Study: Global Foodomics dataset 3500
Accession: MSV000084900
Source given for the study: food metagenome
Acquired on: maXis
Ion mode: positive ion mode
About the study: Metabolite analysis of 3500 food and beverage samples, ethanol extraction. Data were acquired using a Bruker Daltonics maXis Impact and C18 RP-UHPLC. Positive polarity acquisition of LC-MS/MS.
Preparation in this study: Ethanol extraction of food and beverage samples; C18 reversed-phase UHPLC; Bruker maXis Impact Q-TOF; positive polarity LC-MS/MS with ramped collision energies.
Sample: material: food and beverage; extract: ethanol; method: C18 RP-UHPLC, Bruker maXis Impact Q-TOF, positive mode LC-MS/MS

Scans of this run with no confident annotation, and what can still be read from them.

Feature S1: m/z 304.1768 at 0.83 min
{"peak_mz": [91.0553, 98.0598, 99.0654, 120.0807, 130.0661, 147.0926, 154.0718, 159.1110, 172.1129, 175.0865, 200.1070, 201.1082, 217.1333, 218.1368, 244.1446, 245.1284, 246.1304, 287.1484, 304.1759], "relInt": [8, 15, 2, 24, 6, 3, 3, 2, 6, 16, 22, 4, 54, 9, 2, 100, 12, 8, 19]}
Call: Main product ions: 245.1284 C14H17N2O2+, 217.1333 C13H17N2O+, 120.0807 C8H10N+. Likely N=C(N)NCCCC1NC(=O)C(Cc2ccccc2)NC1=O or a close isomer (C15H21N5O2, [M+H]+). Class: Carboxylic acids and derivatives.
Structure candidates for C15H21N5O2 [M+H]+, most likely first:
- N=C(N)NCCCC1NC(=O)C(Cc2ccccc2)NC1=O (0.79)
- not listed (0.21)

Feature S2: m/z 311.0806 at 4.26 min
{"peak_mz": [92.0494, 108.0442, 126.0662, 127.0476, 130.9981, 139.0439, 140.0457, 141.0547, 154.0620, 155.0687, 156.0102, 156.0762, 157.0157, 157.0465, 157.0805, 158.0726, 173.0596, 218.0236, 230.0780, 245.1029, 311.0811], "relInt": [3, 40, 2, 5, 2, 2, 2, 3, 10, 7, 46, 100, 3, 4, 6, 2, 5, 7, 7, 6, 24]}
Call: Fragment formulas: 156.0762 C6H10N3O2+, 156.0102 C6H6NO2S+. Likely Sulfadimethoxine, COc1cc(NS(=O)(=O)c2ccc(N)cc2)nc(OC)n1 (C12H14N4O4S, [M+H]+). Class: Benzene and substituted derivatives.
Structure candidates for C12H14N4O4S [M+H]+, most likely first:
- Sulfadimethoxine, COc1cc(NS(=O)(=O)c2ccc(N)cc2)nc(OC)n1 (0.78)
- sulphamoprine, COc1cc(OC)nc(NS(=O)(=O)c2ccc(N)cc2)n1 (0.09)
- Sulfadoxine, COc1ncnc(NS(=O)(=O)c2ccc(N)cc2)c1OC (0.05)
- not listed (0.08)

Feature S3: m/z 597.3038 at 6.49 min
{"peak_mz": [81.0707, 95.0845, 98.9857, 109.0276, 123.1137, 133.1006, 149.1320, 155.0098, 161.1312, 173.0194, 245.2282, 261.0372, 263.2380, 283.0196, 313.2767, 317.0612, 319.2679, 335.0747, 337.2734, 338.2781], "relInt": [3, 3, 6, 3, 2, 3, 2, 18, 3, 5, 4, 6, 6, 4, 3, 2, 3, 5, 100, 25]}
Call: Peaks explained: 337.2734 C21H37O3+, 261.0372 C6H14O9P+, 155.0098 C3H8O5P+. A weak lead: LPI 18:2, C27H49O12P, [M+H]+.

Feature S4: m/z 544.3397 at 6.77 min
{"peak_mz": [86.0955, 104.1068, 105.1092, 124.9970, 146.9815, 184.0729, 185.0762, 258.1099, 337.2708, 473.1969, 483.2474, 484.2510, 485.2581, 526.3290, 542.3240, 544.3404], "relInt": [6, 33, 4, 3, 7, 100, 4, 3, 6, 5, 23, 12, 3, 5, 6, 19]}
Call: Fragment formulas: 526.3290 C28H49NO6P+, 184.0729 C5H15NO4P+, 104.1068 C5H14NO+, 86.0955 C5H12N+. Likely the lipid LPC 20:4 (C28H50NO7P, [M+H]+).

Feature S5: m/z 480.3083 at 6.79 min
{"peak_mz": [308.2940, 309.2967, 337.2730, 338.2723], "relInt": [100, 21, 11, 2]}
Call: Ion C23H47NO7P+, likely [M+H]+ of C23H46NO7P; structure open. Class: Glycerophospholipids.
Structure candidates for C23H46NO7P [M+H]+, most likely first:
- GP-NAE 18:1, CCCCCCC=CCCCCCCCCCC(=O)NCCOP(=O)(O)OCC(O)CO (0.77)
- CCCCCCCCCCCCCCCC=CC(=O)C(CN)OP(=O)(O)OCC(O)CO (0.03)
- not listed (0.20)

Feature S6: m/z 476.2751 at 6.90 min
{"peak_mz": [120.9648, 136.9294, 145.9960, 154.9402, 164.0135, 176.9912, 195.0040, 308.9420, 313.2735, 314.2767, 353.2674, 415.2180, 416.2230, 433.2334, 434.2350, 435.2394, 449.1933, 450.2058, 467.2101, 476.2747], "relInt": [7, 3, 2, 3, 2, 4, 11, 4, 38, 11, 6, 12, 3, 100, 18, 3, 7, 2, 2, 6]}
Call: Ion C21H44NNaO7P+, likely [M+Na]+ of C21H44NO7P; structure open. Class: Glycerophospholipids. A better scan would help confirm this.

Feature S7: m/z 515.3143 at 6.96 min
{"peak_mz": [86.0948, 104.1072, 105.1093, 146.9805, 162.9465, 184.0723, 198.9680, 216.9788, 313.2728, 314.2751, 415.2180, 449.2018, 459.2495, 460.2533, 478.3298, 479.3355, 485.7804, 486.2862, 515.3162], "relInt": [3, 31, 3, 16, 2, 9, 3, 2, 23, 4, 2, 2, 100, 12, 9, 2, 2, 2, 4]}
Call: Precursor loses C4H8 to 459.2495. By mass alone: 104.1072 C5H14NO+. Commonly read as 104.1072 (choline), though other structures fit.

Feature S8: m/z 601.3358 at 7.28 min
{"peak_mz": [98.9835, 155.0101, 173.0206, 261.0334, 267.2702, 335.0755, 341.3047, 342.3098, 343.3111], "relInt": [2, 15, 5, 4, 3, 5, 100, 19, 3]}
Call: Fragment formulas: 341.3047 C21H41O3+, 155.0101 C3H8O5P+. Likely the lipid LPI 18:0 (C27H53O12P, [M+H]+).

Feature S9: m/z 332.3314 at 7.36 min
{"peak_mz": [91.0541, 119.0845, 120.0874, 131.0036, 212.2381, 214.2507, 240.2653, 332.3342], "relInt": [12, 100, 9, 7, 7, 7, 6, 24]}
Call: Fragment formulas: 119.0845 C9H11+, 91.0541 C7H7+. Likely dodecyl-[(4-ethylphenyl)methyl]-dimethylazanium, CCCCCCCCCCCC[N+](C)(C)Cc1ccc(CC)cc1 or a close isomer (C23H42N, [M]+). Class: Benzene and substituted derivatives.
Structure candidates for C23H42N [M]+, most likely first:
- dodecyl-[(4-ethylphenyl)methyl]-dimethylazanium, CCCCCCCCCCCC[N+](C)(C)Cc1ccc(CC)cc1 (0.72)
- not listed (0.28)

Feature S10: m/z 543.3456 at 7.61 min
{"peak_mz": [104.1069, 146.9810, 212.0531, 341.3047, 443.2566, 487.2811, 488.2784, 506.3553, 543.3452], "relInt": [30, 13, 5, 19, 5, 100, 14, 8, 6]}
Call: Precursor loses C4H8 to 487.2811. By mass alone: 104.1069 C5H14NO+. Commonly read as 104.1069 (choline), though other structures fit.

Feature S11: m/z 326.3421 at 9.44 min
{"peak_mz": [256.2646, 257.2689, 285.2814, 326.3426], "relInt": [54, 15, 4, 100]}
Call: Composition C21H44NO+; not identified further. A better scan would help confirm this.

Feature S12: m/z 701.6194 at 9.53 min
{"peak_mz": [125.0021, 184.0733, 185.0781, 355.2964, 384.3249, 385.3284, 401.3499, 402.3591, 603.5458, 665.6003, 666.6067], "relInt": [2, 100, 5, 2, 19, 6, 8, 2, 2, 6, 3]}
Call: Candidate ion formulas, none certain: C44H81N2O4+ 0.73. Under C44H81N2O4+: main product ions: 401.3499 C26H45N2O+, 384.3249 C26H42NO+.

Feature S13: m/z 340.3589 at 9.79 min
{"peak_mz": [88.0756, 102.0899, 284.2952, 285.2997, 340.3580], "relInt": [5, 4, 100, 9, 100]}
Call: Precursor loses C4H8 to 284.2952. Peaks explained: 284.2952 C18H38NO+, 88.0756 C4H10NO+. [M+H]+ of C22H45NO; a weak lead is N-butyloctadecanamide, CCCCCCCCCCCCCCCCCC(=O)NCCCC or something close to it.
Structure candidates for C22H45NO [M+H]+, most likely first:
- N-butyloctadecanamide, CCCCCCCCCCCCCCCCCC(=O)NCCCC (0.13)
- not listed (0.87)

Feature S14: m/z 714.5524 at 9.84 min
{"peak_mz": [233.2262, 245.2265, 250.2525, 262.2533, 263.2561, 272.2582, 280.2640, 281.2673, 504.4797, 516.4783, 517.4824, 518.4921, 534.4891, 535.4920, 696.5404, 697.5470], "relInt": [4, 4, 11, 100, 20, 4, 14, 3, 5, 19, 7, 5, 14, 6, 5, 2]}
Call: Precursor loses C6H12O6 to 534.4891. Assigned ions: 534.4891 C34H64NO3+, 518.4921 C34H64NO2+, 516.4783 C34H62NO2+, 280.2640 C18H34NO+, 262.2533 C18H32N+, 250.2525 C17H32N+. A weak lead: HexCer 34:2;O3, C40H75NO9, [M+H]+.

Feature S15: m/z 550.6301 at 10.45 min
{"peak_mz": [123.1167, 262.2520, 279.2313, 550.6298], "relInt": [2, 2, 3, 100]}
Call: Best ion formula, uncertain: C38H80N+.

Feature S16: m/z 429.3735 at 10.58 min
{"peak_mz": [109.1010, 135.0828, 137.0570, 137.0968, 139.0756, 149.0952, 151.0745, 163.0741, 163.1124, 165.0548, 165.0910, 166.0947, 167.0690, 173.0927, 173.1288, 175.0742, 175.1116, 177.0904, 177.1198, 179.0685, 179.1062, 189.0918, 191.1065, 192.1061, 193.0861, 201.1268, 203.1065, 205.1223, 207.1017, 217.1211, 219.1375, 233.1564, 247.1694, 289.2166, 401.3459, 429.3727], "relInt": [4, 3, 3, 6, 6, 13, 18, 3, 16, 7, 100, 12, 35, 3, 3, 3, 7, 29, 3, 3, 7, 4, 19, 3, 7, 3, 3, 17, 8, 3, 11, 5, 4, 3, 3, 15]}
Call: Fragment formulas: 205.1223 C13H17O2+, 191.1065 C12H15O2+, 177.0904 C11H13O2+, 165.0910 C10H13O2+, 163.1124 C11H15O+, 151.0745 C9H11O2+. Best ion formula, uncertain: C29H49O2+.
Structure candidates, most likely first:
- Cc1c(C)c2c(c(C)c1O)C=CC(C)(CCCC(C)CCCC(C)CCCC(C)C)O2 as [M+H]+ (0.30)
- Tocopherylquinone, CC1=C(C)C(=O)C(CCC(C)(O)CCCC(C)CCCC(C)CCCC(C)C)=C(C)C1=O as [M+H-H2O]+ (0.07)
- not listed (0.63)
